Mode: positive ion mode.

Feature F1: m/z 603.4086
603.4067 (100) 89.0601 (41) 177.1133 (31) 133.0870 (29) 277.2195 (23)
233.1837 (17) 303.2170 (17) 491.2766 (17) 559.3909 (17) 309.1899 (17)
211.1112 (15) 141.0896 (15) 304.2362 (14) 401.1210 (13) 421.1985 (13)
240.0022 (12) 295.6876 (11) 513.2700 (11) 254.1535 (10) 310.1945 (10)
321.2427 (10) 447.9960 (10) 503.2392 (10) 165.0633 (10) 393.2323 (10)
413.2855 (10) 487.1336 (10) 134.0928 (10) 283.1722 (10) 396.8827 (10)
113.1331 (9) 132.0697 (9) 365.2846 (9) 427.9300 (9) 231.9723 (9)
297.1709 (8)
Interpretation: Tentative composition C32H59O10+. A better scan would help confirm this. tR 557 s.

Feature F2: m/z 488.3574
471.3316 (100)[C26H47O7+ loss of NH3] 488.3593 (67)[C26H50NO7+ precursor] 359.2047 (39)[C18H31O7+ loss of C8H19N] 472.3329 (33) 233.1889 (16)[C16H25O+]
277.2137 (9) 121.0641 (8)[C8H9O+] 360.1970 (8)[C17H30NO7+ loss of C9H20] 133.0845 (7) 177.1097 (7)
89.0626 (6) 321.2403 (6) 473.3300 (5) 315.1712 (4) 486.0952 (3)
473.3716 (3) 317.7178 (3) 283.1696 (3) 209.1127 (3) 322.2526 (3)
165.0798 (3) 485.1149 (3) 131.0693 (3) 121.1001 (2) 284.1920 (2)
234.1960 (2) 235.1997 (2) 288.9305 (2) 440.1265 (2) 177.0860 (2)
464.2409 (2) 485.2620 (2)
Interpretation: C26H50NO7+; most likely C26H46O7 as [M+NH4]+. No structure assigned. Likely class: Benzene and substituted derivatives. A better scan would help confirm this. tR 558 s.
Structure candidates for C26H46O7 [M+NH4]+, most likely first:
47% CC(C)(C)CC(C)(C)c1ccc(OCCOCCOCCOCCOCCOCCO)cc1
53% not listed

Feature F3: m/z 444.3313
427.3077 (100)[C24H43O6+ loss of NH3] 315.1807 (42)[C16H27O6+ (piece *c1ccc(OCCOCCOCCOCCOCCO)cc1)] 444.3329 (24)[C24H46NO6+ precursor] 121.0660 (21) 316.1804 (15)
89.0573 (13) 428.3120 (11) 221.1363 (10) 233.1892 (10)[C16H25O+ (piece *CCOc1ccc(C(C)(C)CC(C)(C)C)cc1)] 133.0848 (8)
177.1190 (8) 147.0814 (8)[C10H11O+] 427.2603 (8) 113.1323 (8)[C8H17+ (piece *C(C)(C)CC(C)(C)C)] 191.1131 (6)
227.1232 (5) 384.1643 (5) 155.0985 (5) 322.2355 (4) 327.1953 (4)
321.2300 (4) 316.2115 (4) 381.2150 (4) 277.2003 (4) 121.1018 (3)
167.1044 (3) 280.9421 (3) 278.9648 (3) 424.1860 (3) 278.2192 (3)
352.1884 (3) 150.0649 (3) 215.0150 (3) 425.3445 (3) 135.0824 (3)
165.0945 (3)
Interpretation: [M+NH4]+ of C24H42O6, probably CC(C)(C)CC(C)(C)c1ccc(OCCOCCOCCOCCOCCO)cc1. Likely class: Benzene and substituted derivatives. tR 559 s.
Structure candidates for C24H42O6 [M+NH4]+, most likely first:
71% CC(C)(C)CC(C)(C)c1ccc(OCCOCCOCCOCCOCCO)cc1
5% CCCCCC(C)(C)c1ccc(OCCOCCOCCOCCOCCO)cc1
24% not listed

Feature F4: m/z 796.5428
796.5430 (100)[C40H78NO14+ precursor] 133.0847 (16)[C6H13O3+] 89.0603 (13)[C4H9O2+] 233.1924 (10) 121.0656 (10)[C8H9O+]
779.5143 (9)[C40H75O14+ loss of NH3] 277.2215 (9) 780.5264 (6) 278.2263 (5) 780.5736 (4)
87.0436 (4)[C4H7O2+] 779.4449 (4) 177.1138 (4) 259.2031 (4)[C18H27O+] 227.1230 (3)
251.1204 (3) 311.1513 (3) 165.1101 (3)[C7H17O4+] 567.3181 (3) 148.0841 (3)
207.1415 (3) 235.1928 (3) 479.2487 (3)[C22H39O11+] 607.3790 (2) 747.3508 (2)
243.1242 (2) 609.7689 (2) 91.0757 (2)[C4H11O2+] 234.1966 (2) 255.1483 (2)
575.8024 (2) 779.3887 (2) 319.2217 (2) 419.2295 (2) 771.0995 (2)
195.0414 (2)[C13H7O2+]
Interpretation: Tentative composition C40H78NO14+. A better scan would help confirm this. tR 559 s.
Structure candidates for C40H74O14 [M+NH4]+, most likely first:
10% CCCCCCCCc1ccc(OCCOCCOCCOCCOCCOCCOCCOCCOCCOCCOCCOCCOCCO)cc1
9% Triton X-100.13, CC(C)(C)CC(C)(C)c1ccc(OCCOCCOCCOCCOCCOCCOCCOCCOCCOCCOCCOCCOCCO)cc1
81% not listed

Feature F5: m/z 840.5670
840.5682 (100)[C42H82NO15+ precursor] 277.2159 (15)[C18H29O2+] 823.5323 (13)[C42H79O15+ loss of NH3] 133.0883 (12) 233.1887 (8)[C16H25O+]
89.0590 (7)[C4H9O2+] 149.0891 (6) 147.0809 (5)[C10H11O+] 87.0424 (4)[C4H7O2+] 221.1367 (4)[C10H21O5+]
275.1985 (4)[C18H27O2+] 187.1506 (4) 237.1428 (3) 553.2238 (3) 135.0900 (3)
347.1617 (3)[C23H23O3+] 365.1950 (3)[C20H29O6+] 127.0347 (3) 277.0892 (3)[C11H17O8+] 442.2869 (3)
283.1828 (3) 374.1559 (3) 650.3189 (3) 838.5002 (3) 107.0713 (3)[C4H11O3+]
181.0863 (3)[C10H13O3+] 234.1928 (3) 278.2145 (3) 334.1786 (3)[C22H24NO2+] 559.0535 (3)
729.3337 (3) 171.1112 (2) 257.1653 (2) 297.0441 (2)[C9H13O11+] 642.6628 (2)
779.5139 (2)[C40H75O14+ loss of C2H7NO]
Interpretation: Tentative composition C42H82NO15+. A better scan would help confirm this. tR 562 s.
Structure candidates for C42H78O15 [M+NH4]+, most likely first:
11% Triton X-100.14, CC(C)(C)CC(C)(C)c1ccc(OCCOCCOCCOCCOCCOCCOCCOCCOCCOCCOCCOCCOCCOCCO)cc1
8% CCCCCCCCc1ccc(OCCOCCOCCOCCOCCOCCOCCOCCOCCOCCOCCOCCOCCOCCO)cc1
81% not listed

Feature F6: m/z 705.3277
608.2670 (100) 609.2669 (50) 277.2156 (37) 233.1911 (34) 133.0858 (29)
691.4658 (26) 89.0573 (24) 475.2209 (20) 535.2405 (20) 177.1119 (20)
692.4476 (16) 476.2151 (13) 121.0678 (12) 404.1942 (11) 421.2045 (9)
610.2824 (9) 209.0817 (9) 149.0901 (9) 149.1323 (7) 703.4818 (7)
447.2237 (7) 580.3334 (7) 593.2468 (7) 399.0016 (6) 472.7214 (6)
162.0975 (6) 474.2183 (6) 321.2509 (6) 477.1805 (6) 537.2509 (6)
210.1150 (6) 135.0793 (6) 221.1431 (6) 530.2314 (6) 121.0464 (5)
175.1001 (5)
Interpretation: Low-mass fragments fit 149.1323 C11H17+, 149.0901 C5H13N2O3+. No confident formula. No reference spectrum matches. tR 565 s.

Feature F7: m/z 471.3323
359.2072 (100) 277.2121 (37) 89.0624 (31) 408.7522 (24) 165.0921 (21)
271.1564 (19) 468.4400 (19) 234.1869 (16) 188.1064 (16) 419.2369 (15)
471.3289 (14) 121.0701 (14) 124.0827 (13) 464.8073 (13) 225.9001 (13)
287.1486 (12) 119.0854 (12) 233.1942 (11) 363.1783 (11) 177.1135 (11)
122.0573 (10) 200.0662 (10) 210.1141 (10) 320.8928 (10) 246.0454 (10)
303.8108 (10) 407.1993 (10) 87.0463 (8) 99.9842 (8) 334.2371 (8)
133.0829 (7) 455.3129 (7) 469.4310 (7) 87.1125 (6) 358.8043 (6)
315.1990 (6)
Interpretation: The ion is C26H47O7+. This ion alone may not settle the call. Some main peaks are unassigned, so the spectrum may be mixed. tR 568 s.

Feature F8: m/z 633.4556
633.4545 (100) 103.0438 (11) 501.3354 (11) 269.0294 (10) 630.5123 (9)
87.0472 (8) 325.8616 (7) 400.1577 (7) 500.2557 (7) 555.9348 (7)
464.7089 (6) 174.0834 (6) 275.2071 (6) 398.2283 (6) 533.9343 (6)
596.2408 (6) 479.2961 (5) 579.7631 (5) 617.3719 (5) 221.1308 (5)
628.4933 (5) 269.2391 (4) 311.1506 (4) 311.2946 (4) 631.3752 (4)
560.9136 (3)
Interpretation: Tentative composition C32H66NaO10+. This ion alone may not settle the call. tR 571 s.

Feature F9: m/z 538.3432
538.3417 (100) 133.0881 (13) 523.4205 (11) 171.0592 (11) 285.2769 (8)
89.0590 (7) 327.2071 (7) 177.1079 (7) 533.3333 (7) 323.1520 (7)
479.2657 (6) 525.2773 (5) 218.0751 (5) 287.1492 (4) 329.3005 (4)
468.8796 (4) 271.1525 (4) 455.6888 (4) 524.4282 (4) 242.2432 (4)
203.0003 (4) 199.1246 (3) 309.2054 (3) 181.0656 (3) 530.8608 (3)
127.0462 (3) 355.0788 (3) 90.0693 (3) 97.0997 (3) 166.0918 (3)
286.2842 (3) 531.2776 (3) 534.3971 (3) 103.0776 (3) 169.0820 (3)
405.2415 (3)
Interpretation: Precursor loses C3H9N to 479.2657. Low-mass fragments fit 97.0997 C7H13+, 89.0590 C4H9O2+. Possible markers: 89.0590 (polyethylene glycol unit). No confident formula. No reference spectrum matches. tR 573 s.

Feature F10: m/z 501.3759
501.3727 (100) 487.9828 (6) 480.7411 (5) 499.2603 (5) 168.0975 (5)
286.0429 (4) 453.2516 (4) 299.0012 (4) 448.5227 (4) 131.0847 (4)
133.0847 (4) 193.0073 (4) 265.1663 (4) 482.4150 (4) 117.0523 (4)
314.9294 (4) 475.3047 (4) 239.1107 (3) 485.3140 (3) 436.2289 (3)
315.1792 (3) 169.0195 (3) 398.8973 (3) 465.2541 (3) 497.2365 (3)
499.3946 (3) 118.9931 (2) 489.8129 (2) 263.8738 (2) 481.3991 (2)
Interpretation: Tentative composition C26H54NaO7+. This ion alone may not settle the call. tR 577 s.

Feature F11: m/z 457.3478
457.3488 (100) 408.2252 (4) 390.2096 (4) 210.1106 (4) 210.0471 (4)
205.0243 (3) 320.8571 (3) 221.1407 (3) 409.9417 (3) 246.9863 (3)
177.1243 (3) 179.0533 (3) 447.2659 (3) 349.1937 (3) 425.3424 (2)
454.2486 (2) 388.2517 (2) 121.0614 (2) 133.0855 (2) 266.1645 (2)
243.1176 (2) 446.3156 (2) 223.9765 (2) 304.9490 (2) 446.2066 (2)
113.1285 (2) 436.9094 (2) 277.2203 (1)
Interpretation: The ion is C24H50NaO6+. This ion alone may not settle the call. tR 578 s.

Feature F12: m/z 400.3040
271.1534 (100)[C14H23O5+ loss of C8H19N] 383.2791 (77)[C22H39O5+ loss of NH3] 384.2866 (22) 89.0584 (16) 174.0585 (13)
230.1563 (12) 177.1117 (12) 101.0840 (11) 150.0677 (11) 221.1380 (11)
273.1636 (11) 210.1181 (11) 274.1591 (11) 309.0200 (10) 122.0694 (10)
145.0259 (10) 158.9223 (9) 277.2033 (9) 280.8878 (9) 133.0830 (9)
364.1844 (9) 221.9247 (8) 384.2590 (8) 384.6961 (8) 165.0924 (8)
272.1628 (8) 351.9186 (8) 383.1988 (8) 271.9406 (7) 198.0228 (7)
269.7119 (7) 400.3026 (7)[C22H42NO5+ precursor] 168.1052 (6) 352.8508 (6) 233.1622 (5)
272.1116 (5)
Interpretation: [M+NH4]+ of C22H38O5; best candidate, uncertain: Triton X-45(n=4), CC(C)(C)CC(C)(C)c1ccc(OCCOCCOCCOCCO)cc1. Likely class: Benzene and substituted derivatives. A better scan would help confirm this. tR 579 s.
Structure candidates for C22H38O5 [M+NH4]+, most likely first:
65% Triton X-45(n=4), CC(C)(C)CC(C)(C)c1ccc(OCCOCCOCCOCCO)cc1
35% not listed

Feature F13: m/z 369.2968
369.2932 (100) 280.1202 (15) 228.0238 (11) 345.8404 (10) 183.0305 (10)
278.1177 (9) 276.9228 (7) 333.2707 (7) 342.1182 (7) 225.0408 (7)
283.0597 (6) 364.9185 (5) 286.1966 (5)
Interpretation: The ion is C20H42NaO4+. This ion alone may not settle the call. tR 581 s.

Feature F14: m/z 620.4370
620.4365 (100)[C32H62NO10+ precursor] 603.4117 (23)[C32H59O10+ loss of NH3] 604.4164 (10) 133.0862 (8)[C6H13O3+] 233.1897 (7)[C16H25O+]
277.2171 (7)[C18H29O2+] 89.0595 (4)[C4H9O2+] 177.1112 (4)[C8H17O4+] 147.0795 (3)[C10H11O+] 605.4146 (3)
121.0650 (3)[C8H9O+] 165.0901 (2)[C10H13O2+] 491.2894 (2) 211.1338 (1)[C12H19O3+] 221.1383 (1)[C10H21O5+]
309.1874 (1)[C14H29O7+] 159.1172 (1)[C12H15+] 278.2215 (1) 119.0457 (1) 87.0436 (1)[C4H7O2+]
209.1166 (1)[C12H17O3+] 265.1666 (1) 303.2310 (1) 222.1424 (1) 492.2910 (1)
149.1303 (1) 234.1921 (1) 113.1291 (1) 191.1032 (1) 279.2352 (1)
275.2291 (1) 233.1035 (1) 585.3801 (1) 604.3176 (1) 403.2288 (1)
119.0814 (1)
Interpretation: [M+NH4]+ of C32H58O10; best candidate, uncertain: Igepal CA, CC(C)(C)CC(C)(C)c1ccc(OCCOCCOCCOCCOCCOCCOCCOCCOCCO)cc1. Likely class: Benzene and substituted derivatives. tR 584 s.
Structure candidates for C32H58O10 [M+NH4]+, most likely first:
58% Igepal CA, CC(C)(C)CC(C)(C)c1ccc(OCCOCCOCCOCCOCCOCCOCCOCCOCCO)cc1
13% CCCCCCCCc1ccc(OCCOCCOCCOCCOCCOCCOCCOCCOCCO)cc1
29% not listed

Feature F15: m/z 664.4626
664.4646 (100)[C34H66NO11+ precursor] 647.4406 (18) 233.1906 (14)[C16H25O+] 89.0598 (13)[C4H9O2+] 277.2143 (12)[C18H29O2+]
648.4402 (12) 133.0848 (10)[C6H13O3+] 121.0638 (8)[C8H9O+] 177.1142 (6) 278.2194 (5)
165.0911 (5)[C10H13O2+] 321.2434 (4) 221.1350 (4) 135.1163 (2)[C10H15+] 209.1144 (2)
148.0856 (2) 255.1583 (2)[C14H23O4+] 93.0691 (2)[C7H9+] 171.0637 (2)[C8H11O4+] 649.4344 (2)
365.2711 (2) 147.0795 (2)[C10H11O+] 239.1439 (2)[C17H19O+] 134.0783 (2) 120.0549 (1)
149.0986 (1) 304.2443 (1)[C16H34NO4+] 319.2220 (1) 427.2742 (1) 107.0630 (1)
131.0680 (1) 215.0867 (1)[C17H11+] 353.2173 (1)[C16H33O8+] 163.0961 (1)[C7H15O4+] 234.1870 (1)
552.3310 (1)[C26H50NO11+ loss of C8H16]
Interpretation: The ion is C34H66NO11+. Likely class: Benzene and substituted derivatives. tR 585 s.

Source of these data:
Species: Citrus sinensis
Acquired on: maXis 4G
This injection: material: leaf; extract: ethanol (100%)
Data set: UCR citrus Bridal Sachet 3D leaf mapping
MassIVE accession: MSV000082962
